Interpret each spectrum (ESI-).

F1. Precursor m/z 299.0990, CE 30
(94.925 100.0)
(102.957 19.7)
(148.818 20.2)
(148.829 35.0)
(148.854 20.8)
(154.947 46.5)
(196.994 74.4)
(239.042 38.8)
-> Best ion formula, uncertain: C10H19O10-. This scan alone may not settle the call. Some main peaks are unassigned, so the spectrum may be mixed. The spectrum may be mixed. Retention 15.6 min.

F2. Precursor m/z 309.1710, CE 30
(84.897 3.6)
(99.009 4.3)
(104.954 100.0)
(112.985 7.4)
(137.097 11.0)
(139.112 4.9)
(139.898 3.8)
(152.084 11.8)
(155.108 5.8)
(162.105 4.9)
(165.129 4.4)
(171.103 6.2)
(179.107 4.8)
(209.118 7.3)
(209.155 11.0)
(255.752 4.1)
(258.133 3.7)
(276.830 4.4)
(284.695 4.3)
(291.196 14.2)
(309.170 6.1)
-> Best ion formula, uncertain: C17H25O5-. The call may need more than this one scan. Some main peaks are unassigned, so the spectrum may be mixed. The spectrum may be mixed. Retention 15.6 min.

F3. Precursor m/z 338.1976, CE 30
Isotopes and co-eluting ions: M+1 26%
(128.982 17.3) <C4HO5->
(221.154 100.0) <C14H21O2->
(235.122 83.2) <C13H17NO3-•>
(322.188 25.8)
-> Best ion formula, uncertain: C18H28NO5-. This scan alone may not settle the call. (p = 0.75). Retention 15.6 min.

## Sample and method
Organism: Helicoverpa armigera
MS platform: Thermo Fusion Tribrid Orbitrap
Treatment: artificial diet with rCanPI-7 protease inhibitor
Method: negative mode
Time: mid response (12-24 h)
Material: whole larvae
Medium: artificial diet
This injection: sample source: Mid
Data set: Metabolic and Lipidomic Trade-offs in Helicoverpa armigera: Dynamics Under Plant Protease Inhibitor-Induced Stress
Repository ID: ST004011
